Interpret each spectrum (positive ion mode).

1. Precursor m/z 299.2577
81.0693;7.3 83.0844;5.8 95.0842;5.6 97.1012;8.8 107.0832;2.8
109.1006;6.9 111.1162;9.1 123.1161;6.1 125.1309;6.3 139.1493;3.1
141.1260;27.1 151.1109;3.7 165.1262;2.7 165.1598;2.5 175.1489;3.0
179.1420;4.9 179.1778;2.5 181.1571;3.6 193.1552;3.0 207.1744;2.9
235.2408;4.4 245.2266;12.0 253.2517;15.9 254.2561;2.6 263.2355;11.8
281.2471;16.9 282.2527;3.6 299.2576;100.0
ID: Ion C18H35O3+, likely [M+H]+ of C18H34O3; structure open. Class: Fatty Acyls. Elutes at 403 s.
Peak assignments: 81.0693 C6H9+ | 83.0844 C6H11+ | 97.1012 C7H13+ | 109.1006 C8H13+ | 111.1162 C8H15+ | 123.1161 C9H15+ | 151.1109 C10H15O+ | 235.2408 C17H31+ | 245.2266 C18H29+ | 253.2517 C17H33O+ | 263.2355 C18H31O+ | 281.2471 C18H33O2+ | 299.2576 C18H35O3+ (precursor)
Possible structures for C18H34O3 [M+H]+ (probability): 0.26 10-Oxooctadecanoic acid, CCCCCCCCC(=O)CCCCCCCCC(=O)O | 0.05 FA 18:1+1O, CCCCCCCCC1OC1CCCCCCCC(=O)O | 0.69 something else

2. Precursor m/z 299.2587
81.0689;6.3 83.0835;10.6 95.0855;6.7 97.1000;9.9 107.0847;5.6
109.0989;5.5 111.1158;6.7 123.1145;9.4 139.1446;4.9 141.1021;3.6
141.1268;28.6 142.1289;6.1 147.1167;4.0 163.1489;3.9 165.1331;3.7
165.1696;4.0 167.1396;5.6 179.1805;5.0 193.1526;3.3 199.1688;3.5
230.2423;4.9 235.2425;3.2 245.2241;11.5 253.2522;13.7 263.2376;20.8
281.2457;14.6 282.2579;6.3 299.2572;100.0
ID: Ion C18H35O3+, likely [M+H]+ of C18H34O3; structure open. Elutes at 400 s.
Peak assignments: 81.0689 C6H9+ | 95.0855 C7H11+ | 97.1000 C7H13+ | 107.0847 C8H11+ | 111.1158 C8H15+ | 141.1268 C9H17O+ | 147.1167 C11H15+ | 199.1688 C12H23O2+ | 235.2425 C17H31+ | 253.2522 C17H33O+ | 263.2376 C18H31O+ | 281.2457 C18H33O2+ | 299.2572 C18H35O3+ (precursor)
Possible structures for C18H34O3 [M+H]+ (probability): 0.25 10-Oxooctadecanoic acid, CCCCCCCCC(=O)CCCCCCCCC(=O)O | 0.05 FA 18:1+1O, CCCCCCCCC1OC1CCCCCCCC(=O)O | 0.70 something else

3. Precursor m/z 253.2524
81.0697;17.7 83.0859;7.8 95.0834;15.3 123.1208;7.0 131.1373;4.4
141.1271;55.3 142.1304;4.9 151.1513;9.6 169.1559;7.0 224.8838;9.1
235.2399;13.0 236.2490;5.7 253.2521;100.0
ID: Ion C17H33O+, likely [M+H]+ of C17H32O; structure open. This scan alone may not settle the call. Elutes at 402 s.
Peak assignments: 81.0697 C6H9+ | 83.0859 C6H11+ | 141.1271 C9H17O+ | 253.2521 C17H33O+ (precursor)

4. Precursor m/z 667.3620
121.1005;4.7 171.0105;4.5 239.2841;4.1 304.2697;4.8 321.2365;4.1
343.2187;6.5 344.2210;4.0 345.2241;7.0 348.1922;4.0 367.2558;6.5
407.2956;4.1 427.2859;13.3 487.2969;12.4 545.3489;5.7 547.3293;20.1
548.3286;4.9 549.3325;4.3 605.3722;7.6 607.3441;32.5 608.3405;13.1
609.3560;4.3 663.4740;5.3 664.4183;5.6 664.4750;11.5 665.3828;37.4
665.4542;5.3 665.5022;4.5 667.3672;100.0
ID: Mass differences fit C6H12O6 to 487.2969. Fragments with one fitting formula: 121.1005 C9H13+. Formula: undetermined. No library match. Elutes at 405 s.

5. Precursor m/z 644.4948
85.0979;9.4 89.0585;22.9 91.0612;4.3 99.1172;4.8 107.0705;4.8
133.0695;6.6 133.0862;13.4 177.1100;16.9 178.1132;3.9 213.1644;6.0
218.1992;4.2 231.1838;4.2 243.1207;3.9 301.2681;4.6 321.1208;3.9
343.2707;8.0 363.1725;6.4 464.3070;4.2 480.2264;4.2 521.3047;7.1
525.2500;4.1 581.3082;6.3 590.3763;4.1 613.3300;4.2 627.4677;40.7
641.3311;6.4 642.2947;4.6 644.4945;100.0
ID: Likely CCCCCCCCCCCCOCCOCCOCCOCCOCCOCCOCCOCCOCCOCCO or a close isomer (C32H66O11, [M+NH4]+). Elutes at 397 s.

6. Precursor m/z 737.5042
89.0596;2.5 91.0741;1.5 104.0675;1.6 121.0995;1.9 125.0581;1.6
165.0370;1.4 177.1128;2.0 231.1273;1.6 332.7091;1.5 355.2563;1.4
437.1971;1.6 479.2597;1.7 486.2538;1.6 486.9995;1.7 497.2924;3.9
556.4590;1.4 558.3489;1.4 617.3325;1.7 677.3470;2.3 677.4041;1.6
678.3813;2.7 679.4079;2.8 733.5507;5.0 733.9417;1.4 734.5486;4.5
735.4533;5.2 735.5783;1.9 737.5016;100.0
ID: Best ion formula, uncertain: C36H74NaO13+. Another ion of the same compound would help confirm this. Elutes at 397 s.

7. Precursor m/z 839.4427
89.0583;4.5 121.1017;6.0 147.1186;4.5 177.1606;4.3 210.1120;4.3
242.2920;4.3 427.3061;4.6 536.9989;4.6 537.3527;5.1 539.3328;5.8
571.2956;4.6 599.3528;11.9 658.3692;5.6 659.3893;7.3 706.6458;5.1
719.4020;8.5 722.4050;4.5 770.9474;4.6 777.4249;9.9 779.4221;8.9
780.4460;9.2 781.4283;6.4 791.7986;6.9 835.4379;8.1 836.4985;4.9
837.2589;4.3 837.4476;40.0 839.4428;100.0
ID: Best ion formula, uncertain: C41H68NaO16+. This scan alone may not settle the call. Elutes at 408 s.

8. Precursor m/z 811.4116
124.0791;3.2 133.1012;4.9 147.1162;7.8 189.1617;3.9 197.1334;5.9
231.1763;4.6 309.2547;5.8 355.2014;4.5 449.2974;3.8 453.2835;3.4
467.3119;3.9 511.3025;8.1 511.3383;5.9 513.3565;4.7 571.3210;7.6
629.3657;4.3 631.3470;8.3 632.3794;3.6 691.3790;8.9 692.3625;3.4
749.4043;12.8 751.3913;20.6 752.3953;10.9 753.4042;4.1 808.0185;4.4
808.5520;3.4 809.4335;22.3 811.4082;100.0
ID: Best ion formula, uncertain: C41H63O16+. This scan alone may not settle the call. Elutes at 405 s.

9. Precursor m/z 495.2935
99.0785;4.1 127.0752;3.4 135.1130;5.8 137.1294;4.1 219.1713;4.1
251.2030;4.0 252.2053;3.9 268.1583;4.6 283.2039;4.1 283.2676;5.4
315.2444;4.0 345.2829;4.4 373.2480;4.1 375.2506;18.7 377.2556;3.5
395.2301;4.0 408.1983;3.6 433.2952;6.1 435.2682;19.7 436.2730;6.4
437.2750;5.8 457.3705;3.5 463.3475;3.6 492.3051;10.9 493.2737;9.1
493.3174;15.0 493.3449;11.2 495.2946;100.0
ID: Ion formula C25H44NaO8+; adduct and structure open. This scan alone may not settle the call. Elutes at 404 s.

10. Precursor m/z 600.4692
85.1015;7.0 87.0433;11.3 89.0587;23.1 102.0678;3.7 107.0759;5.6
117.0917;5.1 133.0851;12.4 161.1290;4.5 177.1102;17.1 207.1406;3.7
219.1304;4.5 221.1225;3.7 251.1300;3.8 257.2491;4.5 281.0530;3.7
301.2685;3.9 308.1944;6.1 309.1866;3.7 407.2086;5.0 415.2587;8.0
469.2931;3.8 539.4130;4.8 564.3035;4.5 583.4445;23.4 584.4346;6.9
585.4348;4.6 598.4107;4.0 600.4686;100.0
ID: Ion formula C30H66NO10+; adduct and structure open. Elutes at 398 s.

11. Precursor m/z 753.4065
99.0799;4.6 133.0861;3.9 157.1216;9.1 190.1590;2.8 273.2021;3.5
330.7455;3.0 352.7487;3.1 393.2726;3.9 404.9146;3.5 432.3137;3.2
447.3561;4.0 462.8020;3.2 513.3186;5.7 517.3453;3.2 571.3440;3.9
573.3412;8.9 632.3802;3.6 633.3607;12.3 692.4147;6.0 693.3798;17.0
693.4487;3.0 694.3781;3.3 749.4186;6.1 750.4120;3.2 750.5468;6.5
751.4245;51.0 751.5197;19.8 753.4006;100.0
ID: Mass differences fit C6H12O6 to 573.3412. Fragments with one fitting formula: 133.0861 C6H13O3+. Formula: undetermined. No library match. Elutes at 408 s.

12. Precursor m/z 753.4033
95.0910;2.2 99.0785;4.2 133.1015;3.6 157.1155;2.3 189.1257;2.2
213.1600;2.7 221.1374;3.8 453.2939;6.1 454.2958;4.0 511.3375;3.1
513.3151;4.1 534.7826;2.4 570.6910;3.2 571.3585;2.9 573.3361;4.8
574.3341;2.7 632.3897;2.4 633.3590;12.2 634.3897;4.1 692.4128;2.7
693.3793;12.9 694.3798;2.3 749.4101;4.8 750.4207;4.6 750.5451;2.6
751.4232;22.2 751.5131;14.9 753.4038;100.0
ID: Mass differences fit C2H4O2 to 693.3793, C6H12O6 to 573.3361. Fragments with one fitting formula: 133.1015 C10H13+. Formula: undetermined. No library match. Elutes at 407 s.

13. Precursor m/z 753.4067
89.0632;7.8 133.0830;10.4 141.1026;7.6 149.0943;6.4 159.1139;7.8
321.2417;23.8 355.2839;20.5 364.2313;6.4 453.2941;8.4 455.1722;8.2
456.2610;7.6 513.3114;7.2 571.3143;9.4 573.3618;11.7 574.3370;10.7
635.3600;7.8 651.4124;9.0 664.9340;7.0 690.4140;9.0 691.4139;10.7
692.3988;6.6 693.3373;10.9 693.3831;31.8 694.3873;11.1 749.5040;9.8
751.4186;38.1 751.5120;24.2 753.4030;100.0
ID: Mass differences fit C2H4O2 to 693.3831. Fragments with one fitting formula: 141.1026 C7H13N2O+. Formula: undetermined. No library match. Elutes at 404 s.

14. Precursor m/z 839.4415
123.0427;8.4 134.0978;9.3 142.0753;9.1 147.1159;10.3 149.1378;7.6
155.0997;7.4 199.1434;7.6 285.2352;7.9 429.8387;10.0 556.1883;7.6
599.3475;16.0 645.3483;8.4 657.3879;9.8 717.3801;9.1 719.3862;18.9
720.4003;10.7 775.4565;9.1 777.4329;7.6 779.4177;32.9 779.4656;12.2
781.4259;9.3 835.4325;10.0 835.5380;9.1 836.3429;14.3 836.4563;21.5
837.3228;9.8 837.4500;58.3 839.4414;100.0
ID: Best ion formula, uncertain: C41H68NaO16+. This scan alone may not settle the call. Elutes at 406 s.

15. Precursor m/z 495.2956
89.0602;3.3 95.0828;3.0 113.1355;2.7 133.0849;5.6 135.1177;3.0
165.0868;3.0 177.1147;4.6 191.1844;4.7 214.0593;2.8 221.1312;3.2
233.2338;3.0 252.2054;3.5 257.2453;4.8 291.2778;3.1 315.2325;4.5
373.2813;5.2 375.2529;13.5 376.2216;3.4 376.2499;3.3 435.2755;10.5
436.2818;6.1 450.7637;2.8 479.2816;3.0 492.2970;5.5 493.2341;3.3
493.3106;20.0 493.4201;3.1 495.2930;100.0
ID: Best ion formula, uncertain: C25H44NaO8+. This scan alone may not settle the call. Elutes at 404 s.

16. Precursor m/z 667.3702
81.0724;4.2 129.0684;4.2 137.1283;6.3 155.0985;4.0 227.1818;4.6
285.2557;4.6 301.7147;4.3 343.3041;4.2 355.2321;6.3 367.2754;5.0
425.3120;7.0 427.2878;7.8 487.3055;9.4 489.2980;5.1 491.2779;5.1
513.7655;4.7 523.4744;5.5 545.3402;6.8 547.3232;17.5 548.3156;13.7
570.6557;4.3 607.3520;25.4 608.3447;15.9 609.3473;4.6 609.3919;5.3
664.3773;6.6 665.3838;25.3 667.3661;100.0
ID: Mass differences fit C6H12O6 to 487.3055. Formula: undetermined. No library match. Elutes at 405 s.

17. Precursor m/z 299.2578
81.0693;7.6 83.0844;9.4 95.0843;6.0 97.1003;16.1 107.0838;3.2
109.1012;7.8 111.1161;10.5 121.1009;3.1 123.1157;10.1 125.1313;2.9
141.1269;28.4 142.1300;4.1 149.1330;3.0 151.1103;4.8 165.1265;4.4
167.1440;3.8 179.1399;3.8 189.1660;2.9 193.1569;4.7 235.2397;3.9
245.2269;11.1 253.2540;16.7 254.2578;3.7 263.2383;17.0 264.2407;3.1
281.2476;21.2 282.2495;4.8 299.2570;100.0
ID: Ion C18H35O3+, likely [M+H]+ of C18H34O3; structure open. Class: Fatty Acyls. Elutes at 401 s.
Peak assignments: 81.0693 C6H9+ | 83.0844 C6H11+ | 97.1003 C7H13+ | 109.1012 C8H13+ | 111.1161 C8H15+ | 121.1009 C9H13+ | 123.1157 C9H15+ | 125.1313 C9H17+ | 141.1269 C9H17O+ | 149.1330 C11H17+ | 245.2269 C18H29+ | 281.2476 C18H33O2+ | 299.2570 C18H35O3+ (precursor)
Possible structures for C18H34O3 [M+H]+ (probability): 0.26 10-Oxooctadecanoic acid, CCCCCCCCC(=O)CCCCCCCCC(=O)O | 0.05 FA 18:1+1O, CCCCCCCCC1OC1CCCCCCCC(=O)O | 0.69 something else

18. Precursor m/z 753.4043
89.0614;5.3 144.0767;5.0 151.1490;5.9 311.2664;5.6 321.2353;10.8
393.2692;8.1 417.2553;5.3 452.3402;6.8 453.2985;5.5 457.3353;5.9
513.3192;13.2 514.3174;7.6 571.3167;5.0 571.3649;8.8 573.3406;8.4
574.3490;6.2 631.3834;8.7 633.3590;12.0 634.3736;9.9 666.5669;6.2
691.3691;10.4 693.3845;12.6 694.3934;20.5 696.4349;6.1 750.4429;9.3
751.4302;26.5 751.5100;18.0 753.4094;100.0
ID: Mass differences fit C2H4O2 to 693.3845, C6H12O6 to 573.3406. Formula: undetermined. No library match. Elutes at 404 s.

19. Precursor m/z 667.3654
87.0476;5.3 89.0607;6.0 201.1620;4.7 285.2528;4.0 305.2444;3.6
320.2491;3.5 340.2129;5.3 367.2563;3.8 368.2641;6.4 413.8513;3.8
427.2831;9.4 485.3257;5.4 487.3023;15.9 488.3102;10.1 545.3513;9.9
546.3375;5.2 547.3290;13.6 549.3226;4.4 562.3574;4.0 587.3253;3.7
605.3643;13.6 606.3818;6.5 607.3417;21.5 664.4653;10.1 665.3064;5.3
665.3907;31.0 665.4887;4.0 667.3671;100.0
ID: Best ion formula, uncertain: C33H56NaO12+. Elutes at 408 s.

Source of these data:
Species: Homo sapiens
MS platform: maXis impact HD
Extract: 90% ethanol-water
Material: stool (fecal swab)
Method: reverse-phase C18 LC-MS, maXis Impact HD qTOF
Dataset: American Gut Phase 1 - Metabolomics
